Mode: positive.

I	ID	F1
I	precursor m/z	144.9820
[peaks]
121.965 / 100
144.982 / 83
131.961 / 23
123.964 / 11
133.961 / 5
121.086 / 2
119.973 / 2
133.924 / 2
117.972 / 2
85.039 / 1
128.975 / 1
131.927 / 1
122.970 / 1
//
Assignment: Reads as inorganic or metal-containing ion. Retention time: 857 s.

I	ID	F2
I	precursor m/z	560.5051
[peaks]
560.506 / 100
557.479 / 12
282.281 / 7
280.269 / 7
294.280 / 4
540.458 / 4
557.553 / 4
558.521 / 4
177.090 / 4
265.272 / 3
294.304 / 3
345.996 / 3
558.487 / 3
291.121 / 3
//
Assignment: Tentative composition C36H66NO3+. Retention time: 832 s.

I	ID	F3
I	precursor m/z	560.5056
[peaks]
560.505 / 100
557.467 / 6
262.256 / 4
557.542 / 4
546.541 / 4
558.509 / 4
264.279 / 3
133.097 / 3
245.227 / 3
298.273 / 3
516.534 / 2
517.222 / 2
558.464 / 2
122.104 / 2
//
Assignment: Tentative composition C36H66NO3+. Retention time: 834 s.

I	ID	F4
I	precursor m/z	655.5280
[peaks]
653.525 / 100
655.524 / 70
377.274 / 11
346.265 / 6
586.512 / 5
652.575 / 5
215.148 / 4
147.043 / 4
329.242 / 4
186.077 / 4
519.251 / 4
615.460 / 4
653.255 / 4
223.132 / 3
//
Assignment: Tentative composition C40H72NaO5+. A better scan would help confirm this. Some main peaks are unassigned, so the spectrum may be mixed. Retention time: 847 s.

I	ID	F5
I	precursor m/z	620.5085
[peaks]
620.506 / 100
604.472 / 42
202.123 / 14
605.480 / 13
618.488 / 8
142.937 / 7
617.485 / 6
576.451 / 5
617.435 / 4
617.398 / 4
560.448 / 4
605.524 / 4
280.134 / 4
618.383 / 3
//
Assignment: Formula candidates: C41H66NO3+ (48% of fragment height). Retention time: 861 s.

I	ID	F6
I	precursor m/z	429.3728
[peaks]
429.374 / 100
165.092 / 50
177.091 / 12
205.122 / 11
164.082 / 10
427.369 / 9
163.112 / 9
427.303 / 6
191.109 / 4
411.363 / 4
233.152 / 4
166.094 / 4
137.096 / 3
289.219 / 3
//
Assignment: Composition C29H49O2+; not identified further. A better scan would help confirm this. Retention time: 815 s.
Annotated peaks: m/z 429.374 C29H49O2+ (precursor) | m/z 411.363 C29H47O+ loss of H2O | m/z 233.152 C15H21O2+ | m/z 205.122 C13H17O2+ | m/z 177.091 C11H13O2+ | m/z 165.092 C10H13O2+ | m/z 163.112 C11H15O+ | m/z 137.096 C9H13O+

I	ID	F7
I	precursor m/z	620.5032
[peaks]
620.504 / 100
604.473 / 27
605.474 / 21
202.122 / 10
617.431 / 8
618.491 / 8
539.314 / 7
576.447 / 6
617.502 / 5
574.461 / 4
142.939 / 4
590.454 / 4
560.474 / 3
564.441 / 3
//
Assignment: Tentative composition C34H71NO6P+. Retention time: 863 s.

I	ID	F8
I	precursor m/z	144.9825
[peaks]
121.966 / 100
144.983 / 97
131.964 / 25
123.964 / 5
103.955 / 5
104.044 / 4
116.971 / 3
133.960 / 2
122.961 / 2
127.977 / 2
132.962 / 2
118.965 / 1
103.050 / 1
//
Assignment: Reads as inorganic or metal-containing ion. Retention time: 855 s.

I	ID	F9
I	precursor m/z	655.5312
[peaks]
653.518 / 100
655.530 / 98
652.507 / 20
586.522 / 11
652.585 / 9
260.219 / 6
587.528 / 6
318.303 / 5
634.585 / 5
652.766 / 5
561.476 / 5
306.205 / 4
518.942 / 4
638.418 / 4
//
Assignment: Tentative composition C40H72NaO5+. A better scan would help confirm this. Retention time: 843 s.

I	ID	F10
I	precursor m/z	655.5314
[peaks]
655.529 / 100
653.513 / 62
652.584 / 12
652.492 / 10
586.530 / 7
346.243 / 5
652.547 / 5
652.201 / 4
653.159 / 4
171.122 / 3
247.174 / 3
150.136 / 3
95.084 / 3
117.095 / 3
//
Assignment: Tentative composition C42H71O5+. A better scan would help confirm this. Retention time: 835 s.

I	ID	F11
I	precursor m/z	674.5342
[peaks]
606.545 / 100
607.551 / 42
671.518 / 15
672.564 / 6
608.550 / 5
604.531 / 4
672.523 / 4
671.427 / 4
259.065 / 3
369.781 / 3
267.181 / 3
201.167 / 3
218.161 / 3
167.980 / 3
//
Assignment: Reads as inorganic or metal-containing ion. Retention time: 850 s.

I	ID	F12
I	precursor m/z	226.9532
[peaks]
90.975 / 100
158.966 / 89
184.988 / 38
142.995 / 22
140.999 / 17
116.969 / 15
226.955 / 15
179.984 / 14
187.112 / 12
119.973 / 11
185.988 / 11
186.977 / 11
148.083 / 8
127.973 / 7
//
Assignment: Reads as inorganic or metal-containing ion. Retention time: 857 s.

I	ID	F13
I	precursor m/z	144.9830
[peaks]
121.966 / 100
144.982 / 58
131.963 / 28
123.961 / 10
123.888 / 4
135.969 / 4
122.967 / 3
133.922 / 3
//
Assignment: Reads as inorganic or metal-containing ion. Retention time: 823 s.

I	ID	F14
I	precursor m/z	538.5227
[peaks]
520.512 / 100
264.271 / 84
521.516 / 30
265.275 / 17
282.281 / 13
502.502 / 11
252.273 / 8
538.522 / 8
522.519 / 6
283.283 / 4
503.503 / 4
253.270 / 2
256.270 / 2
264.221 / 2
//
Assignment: Composition C34H68NO3+; not identified further. A better scan would help confirm this. Retention time: 831 s.

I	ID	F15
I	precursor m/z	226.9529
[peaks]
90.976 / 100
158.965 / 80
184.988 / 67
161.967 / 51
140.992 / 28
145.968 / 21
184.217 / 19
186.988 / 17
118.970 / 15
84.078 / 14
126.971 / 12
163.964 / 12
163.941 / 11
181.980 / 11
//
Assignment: Reads as inorganic or metal-containing ion. Retention time: 855 s.

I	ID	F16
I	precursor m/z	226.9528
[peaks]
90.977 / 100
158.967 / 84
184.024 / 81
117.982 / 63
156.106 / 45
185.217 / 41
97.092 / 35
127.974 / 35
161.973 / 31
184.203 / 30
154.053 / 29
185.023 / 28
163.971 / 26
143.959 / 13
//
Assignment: Reads as inorganic or metal-containing ion. A better scan would help confirm this. Retention time: 839 s.

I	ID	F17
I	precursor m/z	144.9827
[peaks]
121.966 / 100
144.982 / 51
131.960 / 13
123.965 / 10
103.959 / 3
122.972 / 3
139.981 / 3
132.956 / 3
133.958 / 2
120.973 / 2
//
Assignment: Reads as inorganic or metal-containing ion. Retention time: 822 s.

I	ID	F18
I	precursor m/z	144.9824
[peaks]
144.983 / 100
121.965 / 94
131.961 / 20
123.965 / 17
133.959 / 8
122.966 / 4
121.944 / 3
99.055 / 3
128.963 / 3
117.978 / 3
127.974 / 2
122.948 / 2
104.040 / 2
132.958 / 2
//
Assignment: Reads as inorganic or metal-containing ion. Retention time: 854 s.

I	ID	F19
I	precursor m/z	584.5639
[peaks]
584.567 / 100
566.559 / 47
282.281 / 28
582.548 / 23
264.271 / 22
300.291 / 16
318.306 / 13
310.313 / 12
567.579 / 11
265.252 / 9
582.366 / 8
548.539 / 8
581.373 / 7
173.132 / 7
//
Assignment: Small ions: 173.132 C13H17+. Retention time: 847 s.

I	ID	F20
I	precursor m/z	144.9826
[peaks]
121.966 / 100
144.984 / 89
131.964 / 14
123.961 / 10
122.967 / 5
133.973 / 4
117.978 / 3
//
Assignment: Reads as inorganic or metal-containing ion. Retention time: 824 s.

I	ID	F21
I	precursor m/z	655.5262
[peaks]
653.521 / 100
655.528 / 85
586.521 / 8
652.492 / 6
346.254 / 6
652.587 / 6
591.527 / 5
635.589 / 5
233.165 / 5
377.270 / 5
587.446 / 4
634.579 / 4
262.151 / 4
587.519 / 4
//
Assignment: Tentative composition C40H72NaO5+. A better scan would help confirm this. Retention time: 845 s.

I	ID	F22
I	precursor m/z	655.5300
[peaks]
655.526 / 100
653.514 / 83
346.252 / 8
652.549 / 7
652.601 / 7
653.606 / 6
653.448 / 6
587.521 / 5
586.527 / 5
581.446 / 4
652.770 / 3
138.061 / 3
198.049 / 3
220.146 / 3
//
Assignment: Tentative composition C42H71O5+. A better scan would help confirm this. Retention time: 836 s.

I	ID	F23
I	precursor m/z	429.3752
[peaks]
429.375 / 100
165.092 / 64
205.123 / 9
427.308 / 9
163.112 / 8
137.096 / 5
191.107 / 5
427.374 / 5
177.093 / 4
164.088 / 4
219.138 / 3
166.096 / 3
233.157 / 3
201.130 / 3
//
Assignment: C29H49O2+; most likely C29H48O2 as [M+H]+. No structure assigned. Retention time: 814 s.
Structure candidates for C29H48O2 [M+H]+, most likely first: Cc1c(C)c2c(c(C)c1O)CCC(C)(C=CCC(C)CCCC(C)CCCC(C)C)O2: 0.25 | Cc1c(C)c2c(c(C)c1O)CCC(C)(CCCC(C)CCCC(C)CCC1CC1C)O2: 0.04 | C=C(C)C(CCC(C)CCCC(C)C)CCC1(C)CCc2c(C)c(O)c(C)c(C)c2O1: 0.03 | something else: 0.68
Annotated peaks: m/z 429.375 C29H49O2+ (precursor) | m/z 219.138 C14H19O2+ | m/z 205.123 C13H17O2+ | m/z 191.107 C12H15O2+ | m/z 165.092 C10H13O2+ | m/z 163.112 C11H15O+ | m/z 137.096 C9H13O+

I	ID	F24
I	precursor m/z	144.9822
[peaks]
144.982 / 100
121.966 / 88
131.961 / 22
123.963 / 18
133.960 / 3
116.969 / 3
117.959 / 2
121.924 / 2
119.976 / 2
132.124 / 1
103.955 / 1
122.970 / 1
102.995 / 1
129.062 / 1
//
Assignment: Reads as inorganic or metal-containing ion. Retention time: 856 s.

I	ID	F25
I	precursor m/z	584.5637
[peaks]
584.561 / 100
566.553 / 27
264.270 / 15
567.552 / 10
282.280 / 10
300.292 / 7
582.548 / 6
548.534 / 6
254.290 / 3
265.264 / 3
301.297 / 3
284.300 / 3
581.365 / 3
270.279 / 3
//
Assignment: C36H74NO4+; most likely C36H73NO4 as [M+H]+. No structure assigned. Retention time: 849 s.
Annotated peaks: m/z 584.561 C36H74NO4+ (precursor) | m/z 566.553 C36H72NO3+ loss of H2O | m/z 282.280 C18H36NO+ | m/z 270.279 C17H36NO+ | m/z 264.270 C18H34N+

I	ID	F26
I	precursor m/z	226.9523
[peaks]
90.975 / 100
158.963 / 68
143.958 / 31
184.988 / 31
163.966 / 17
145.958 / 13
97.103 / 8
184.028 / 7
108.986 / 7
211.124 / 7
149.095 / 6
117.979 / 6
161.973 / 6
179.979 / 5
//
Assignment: Reads as inorganic or metal-containing ion. Retention time: 867 s.

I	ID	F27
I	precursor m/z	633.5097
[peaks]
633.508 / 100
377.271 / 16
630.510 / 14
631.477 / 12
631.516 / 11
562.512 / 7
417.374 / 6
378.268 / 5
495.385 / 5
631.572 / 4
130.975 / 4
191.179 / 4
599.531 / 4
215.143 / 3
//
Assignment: Tentative composition C39H69O6+. Retention time: 845 s.

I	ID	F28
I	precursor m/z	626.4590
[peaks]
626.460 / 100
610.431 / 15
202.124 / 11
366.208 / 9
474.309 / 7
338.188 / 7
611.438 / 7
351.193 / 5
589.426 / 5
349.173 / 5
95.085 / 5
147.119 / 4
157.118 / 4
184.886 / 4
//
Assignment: Small ions: 95.085 C7H11+. Retention time: 843 s.

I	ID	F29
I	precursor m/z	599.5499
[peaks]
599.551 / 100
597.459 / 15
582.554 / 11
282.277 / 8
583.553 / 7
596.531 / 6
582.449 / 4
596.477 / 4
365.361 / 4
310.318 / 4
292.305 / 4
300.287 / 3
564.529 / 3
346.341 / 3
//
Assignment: Tentative composition C37H72N2NaO2+. This ion alone may not settle the call. Retention time: 821 s.

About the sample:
Species: Mus musculus
Mass spectrometer: maXis
Preparation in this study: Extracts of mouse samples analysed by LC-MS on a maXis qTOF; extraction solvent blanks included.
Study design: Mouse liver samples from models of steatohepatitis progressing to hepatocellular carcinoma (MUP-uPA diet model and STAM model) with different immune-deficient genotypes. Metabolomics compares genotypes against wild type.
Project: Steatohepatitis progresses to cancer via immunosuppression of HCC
